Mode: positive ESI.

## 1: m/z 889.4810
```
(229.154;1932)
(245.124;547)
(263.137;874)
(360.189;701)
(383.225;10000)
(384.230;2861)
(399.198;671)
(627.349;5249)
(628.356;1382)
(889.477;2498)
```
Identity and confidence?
Likely formula C46H64N8O10 ([M+H]+, ion C46H65N8O10+). It comes off at 257 s.
Possible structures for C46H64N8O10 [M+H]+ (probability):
CCC(C)C(NC(=O)C1CCCN1C(=O)CNC(=O)C1CCCN1C(=O)C(Cc1ccccc1)NC(=O)C1CCCN1C(=O)C(Cc1ccc(O)cc1)NC(=O)C(N)C(C)C)C(=O)O (0.17)
not listed (0.83)

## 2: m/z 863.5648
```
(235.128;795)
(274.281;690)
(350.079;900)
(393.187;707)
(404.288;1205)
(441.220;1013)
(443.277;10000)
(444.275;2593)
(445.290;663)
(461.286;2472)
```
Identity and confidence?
The ion is C50H80NaO10+. A better scan would help confirm this. It comes off at 351 s.
Fragment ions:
235.128 C12H20NaO3+

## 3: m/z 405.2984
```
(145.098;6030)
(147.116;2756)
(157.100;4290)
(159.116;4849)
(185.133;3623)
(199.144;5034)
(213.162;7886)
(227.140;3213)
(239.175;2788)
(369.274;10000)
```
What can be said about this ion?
The ion is C25H41O4+. A better scan would help confirm this. It comes off at 369 s.
Fragment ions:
145.098 C11H13+
147.116 C11H15+
157.100 C12H13+
159.116 C12H15+
185.133 C14H17+
199.144 C15H19+
213.162 C16H21+
369.274 C25H37O2+ (loss of 2 H2O)

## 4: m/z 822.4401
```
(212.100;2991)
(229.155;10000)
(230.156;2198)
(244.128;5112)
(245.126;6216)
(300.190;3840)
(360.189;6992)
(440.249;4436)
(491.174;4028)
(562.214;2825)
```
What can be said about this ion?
Likely formula C42H59N7O10 ([M+H]+, ion C42H60N7O10+). A better scan would help confirm this. It comes off at 258 s.
Possible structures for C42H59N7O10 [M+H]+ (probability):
CC(C)CC(NC(=O)C(N)CO)C(=O)NC(C(=O)NC(Cc1ccc(O)cc1)C(=O)N1CCCC1C(=O)NC(Cc1ccccc1)C(=O)N1CCCC1C(=O)O)C(C)C (in silico) (0.08)
CCC(C)C(NC(=O)C(N)CO)C(=O)NC(C(=O)NC(Cc1ccc(O)cc1)C(=O)N1CCCC1C(=O)NC(Cc1ccccc1)C(=O)N1CCCC1C(=O)O)C(C)C (in silico) (0.03)
not listed (0.89)
Fragment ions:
212.100 C9H14N3O3+
245.126 C14H17N2O2+

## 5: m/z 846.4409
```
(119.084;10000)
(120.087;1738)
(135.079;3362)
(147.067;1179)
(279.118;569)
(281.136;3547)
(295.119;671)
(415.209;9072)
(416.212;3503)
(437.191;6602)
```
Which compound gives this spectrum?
Ion formula probably C48H64NO12+. Another ion of the same compound would help confirm this. It comes off at 365 s.
Fragment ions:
119.084 C9H11+
135.079 C9H11O+
279.118 C15H19O5+
281.136 C15H21O5+
437.191 C26H29O6+

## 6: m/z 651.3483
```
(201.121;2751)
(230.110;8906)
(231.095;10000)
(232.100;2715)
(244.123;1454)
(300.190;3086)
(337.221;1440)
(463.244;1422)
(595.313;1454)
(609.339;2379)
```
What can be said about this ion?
Mass differences fit C2H2O to 609.339. It comes off at 260 s.

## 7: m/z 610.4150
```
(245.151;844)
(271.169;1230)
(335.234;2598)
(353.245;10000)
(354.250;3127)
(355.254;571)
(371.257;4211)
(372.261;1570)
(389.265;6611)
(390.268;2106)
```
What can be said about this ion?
Ranked ion formulas (unconfirmed): C34H61NO6P+ (98% of fragment height). It comes off at 309 s.

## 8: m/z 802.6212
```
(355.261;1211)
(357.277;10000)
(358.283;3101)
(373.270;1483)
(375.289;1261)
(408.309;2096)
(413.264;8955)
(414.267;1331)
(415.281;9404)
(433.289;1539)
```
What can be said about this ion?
Ion formula probably C48H84NO8+. Another ion of the same compound would help confirm this. It comes off at 379 s.
Fragment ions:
355.261 C24H35O2+
357.277 C24H37O2+
373.270 C24H37O3+
408.309 C24H42NO4+
413.264 C26H37O4+
415.281 C26H39O4+

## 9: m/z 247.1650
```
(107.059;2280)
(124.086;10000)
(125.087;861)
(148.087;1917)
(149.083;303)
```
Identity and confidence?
Ion formula probably C12H19N6+. It comes off at 796 s.
Fragment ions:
107.059 C6H7N2+
124.086 C6H10N3+
148.087 C8H10N3+ (loss of C4H9N3)

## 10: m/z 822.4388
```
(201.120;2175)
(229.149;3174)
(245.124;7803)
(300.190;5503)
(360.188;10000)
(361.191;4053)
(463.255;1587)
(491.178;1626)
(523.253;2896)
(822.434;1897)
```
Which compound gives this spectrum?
Likely formula C42H59N7O10 ([M+H]+, ion C42H60N7O10+). Likely class: Carboxylic acids and derivatives. It comes off at 257 s.
Possible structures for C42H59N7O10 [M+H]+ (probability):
CC(C)CC(NC(=O)C(N)CO)C(=O)NC(C(=O)NC(Cc1ccc(O)cc1)C(=O)N1CCCC1C(=O)NC(Cc1ccccc1)C(=O)N1CCCC1C(=O)O)C(C)C (in silico) (0.11)
CCC(C)C(NC(=O)C(N)CO)C(=O)NC(C(=O)NC(Cc1ccc(O)cc1)C(=O)N1CCCC1C(=O)NC(Cc1ccccc1)C(=O)N1CCCC1C(=O)O)C(C)C (in silico) (0.04)
not listed (0.85)

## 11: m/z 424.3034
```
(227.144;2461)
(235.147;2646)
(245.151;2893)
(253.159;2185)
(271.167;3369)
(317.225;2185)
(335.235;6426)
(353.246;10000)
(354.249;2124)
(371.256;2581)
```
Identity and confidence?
Tentatively 7-Ketodeoxycholic acid, CC(CCC(=O)O)C1CCC2C3C(=O)CC4CC(O)CCC4(C)C3CC(O)C12C (C24H38O5, [M+NH4]+). Likely class: Steroids and steroid derivatives. It comes off at 307 s.
Possible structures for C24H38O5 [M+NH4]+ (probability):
7-Ketodeoxycholic acid, CC(CCC(=O)O)C1CCC2C3C(=O)CC4CC(O)CCC4(C)C3CC(O)C12C (0.65)
not listed (0.35)
Fragment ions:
317.225 C17H33O5+
335.235 C24H31O+ (loss of H11NO4)
353.246 C24H33O2+ (loss of H9NO3)
371.256 C24H35O3+ (loss of 2 H2O + NH3)

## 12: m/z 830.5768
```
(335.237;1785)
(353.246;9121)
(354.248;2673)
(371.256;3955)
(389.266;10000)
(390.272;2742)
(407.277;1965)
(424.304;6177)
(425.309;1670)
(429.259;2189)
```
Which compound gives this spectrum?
Likely 3-alpha-7-beta-12-keto, CC(CCC(=O)O)C1CCC2C3C(O)CC4CC(O)CCC4(C)C3CC(=O)C12C (C24H38O5, [2M+NH4]+). Another ion of the same compound would help confirm this. It comes off at 308 s.
Fragment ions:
371.256 C24H35O3+
389.266 C24H37O4+
407.277 C24H39O5+
424.304 C24H42NO5+
429.259 C26H37O5+

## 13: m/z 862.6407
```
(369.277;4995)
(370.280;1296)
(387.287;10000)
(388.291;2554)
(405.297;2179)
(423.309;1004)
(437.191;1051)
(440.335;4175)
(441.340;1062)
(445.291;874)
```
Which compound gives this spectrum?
Likely Cholic Acid, Methyl Ester, COC(=O)CCC(C)C1CCC2C3C(O)CC4CC(O)CCC4(C)C3CC(O)C12C or a close isomer (C25H42O5, [2M+NH4]+). Likely class: Steroids and steroid derivatives. Another ion of the same compound would help confirm this. It comes off at 369 s.
Fragment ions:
369.277 C25H37O2+
387.287 C25H39O3+
405.297 C25H41O4+
440.335 C25H46NO5+
445.291 C27H41O5+

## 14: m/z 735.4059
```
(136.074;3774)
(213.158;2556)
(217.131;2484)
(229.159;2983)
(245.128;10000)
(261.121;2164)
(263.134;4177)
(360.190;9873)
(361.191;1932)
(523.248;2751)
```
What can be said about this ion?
Tentatively CC(C)CC(N)C(=O)NC(C(=O)NC(Cc1ccc(O)cc1)C(=O)N1CCCC1C(=O)NC(Cc1ccccc1)C(=O)N1CCCC1C(=O)O)C(C)C or a related isomer (C39H54N6O8, [M+H]+). Likely class: Polypeptides. It comes off at 254 s.
Possible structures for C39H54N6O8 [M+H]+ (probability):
CC(C)CC(N)C(=O)NC(C(=O)NC(Cc1ccc(O)cc1)C(=O)N1CCCC1C(=O)NC(Cc1ccccc1)C(=O)N1CCCC1C(=O)O)C(C)C (0.38)
CCC(C)C(NC(=O)C(N)C(C)C)C(=O)NC(Cc1ccc(O)cc1)C(=O)N1CCCC1C(=O)NC(Cc1ccccc1)C(=O)N1CCCC1C(=O)O (in silico) (0.03)
not listed (0.59)
Fragment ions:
136.074 C8H10NO+
213.158 C11H21N2O2+
217.131 C13H17N2O+
229.159 C16H21O+
261.121 C14H17N2O3+

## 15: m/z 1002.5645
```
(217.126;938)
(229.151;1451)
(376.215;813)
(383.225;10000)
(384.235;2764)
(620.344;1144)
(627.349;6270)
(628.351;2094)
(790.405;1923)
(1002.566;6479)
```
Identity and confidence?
Likely formula C52H75N9O11 ([M+H]+, ion C52H76N9O11+). It comes off at 266 s.
Fragment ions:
217.126 C8H17N4O3+
1002.566 C52H76N9O11+ precursor

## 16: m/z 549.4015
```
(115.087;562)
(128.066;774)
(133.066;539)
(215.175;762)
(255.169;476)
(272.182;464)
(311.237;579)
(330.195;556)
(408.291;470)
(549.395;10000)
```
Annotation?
Likely Arg-UDCA, CC(CCC(=O)NC(CCCNC(=N)N)C(=O)O)C1CCC2C3C(O)CC4CC(O)CCC4(C)C3CCC12C or a close isomer (C30H52N4O5, [M+H]+). A better scan would help confirm this. It comes off at 302 s.
Possible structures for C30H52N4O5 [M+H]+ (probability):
Arg-UDCA, CC(CCC(=O)NC(CCCNC(=N)N)C(=O)O)C1CCC2C3C(O)CC4CC(O)CCC4(C)C3CCC12C (0.08)
Arg-DCA, CC(CCC(=O)NC(CCCNC(=N)N)C(=O)O)C1CCC2C3CCC4CC(O)CCC4(C)C3CC(O)C12C (0.04)
not listed (0.88)
Fragment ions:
115.087 C5H11N2O+
272.182 C14H26NO4+
311.237 C16H31N4O2+
330.195 C15H28N3O5+
549.395 C30H53N4O5+ precursor

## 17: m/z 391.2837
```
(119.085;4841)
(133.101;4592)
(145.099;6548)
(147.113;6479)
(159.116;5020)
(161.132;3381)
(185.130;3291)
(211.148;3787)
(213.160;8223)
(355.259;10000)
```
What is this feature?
The ion is C24H39O4+. Likely class: Steroids and steroid derivatives. A better scan would help confirm this. It comes off at 325 s.
Fragment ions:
119.085 C9H11+
133.101 C10H13+
145.099 C11H13+
159.116 C12H15+
161.132 C12H17+
185.130 C14H17+
211.148 C16H19+
213.160 C16H21+
355.259 C24H35O2+ (loss of 2 H2O)

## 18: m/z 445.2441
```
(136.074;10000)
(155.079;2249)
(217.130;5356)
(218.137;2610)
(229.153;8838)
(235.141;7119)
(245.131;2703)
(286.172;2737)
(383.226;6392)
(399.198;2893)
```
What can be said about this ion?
Mass differences fit C2H6O to 399.198. It comes off at 258 s.

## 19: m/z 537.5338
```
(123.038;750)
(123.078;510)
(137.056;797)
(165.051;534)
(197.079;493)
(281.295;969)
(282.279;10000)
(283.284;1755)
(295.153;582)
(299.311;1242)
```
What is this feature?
Likely formula C34H68N2O2 ([M+H]+, ion C34H69N2O2+). A better scan would help confirm this. It comes off at 628 s.
Possible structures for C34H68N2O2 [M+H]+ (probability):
N-[2-(hexadecanoylamino)ethyl]hexadecanamide, CCCCCCCCCCCCCCCC(=O)NCCNC(=O)CCCCCCCCCCCCCCC (0.25)
2-hexyl-N-[2-(2-hexyldecanoylamino)ethyl]decanamide, CCCCCCCCC(CCCCCC)C(=O)NCCNC(=O)C(CCCCCC)CCCCCCCC (0.03)
not listed (0.72)
Fragment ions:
123.078 C8H11O+
281.295 C18H37N2+
282.279 C18H36NO+

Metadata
Sample origin: Mus musculus
Instrument: maXis
Preparation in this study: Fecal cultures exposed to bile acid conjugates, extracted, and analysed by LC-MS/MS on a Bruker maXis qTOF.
Study design: Fecal cultures were incubated with microbially conjugated bile acids (amino acid conjugates of Gly, Ile, Leu, Phe, Tyr) at three concentrations. Blanks, extraction blanks, no-sample wells and unexposed fecal samples serve as controls.
Method: LC-MS maXis
Material: fecal culture
Dose: 50 uM
Treatment: Leu-conjugated bile acid
Data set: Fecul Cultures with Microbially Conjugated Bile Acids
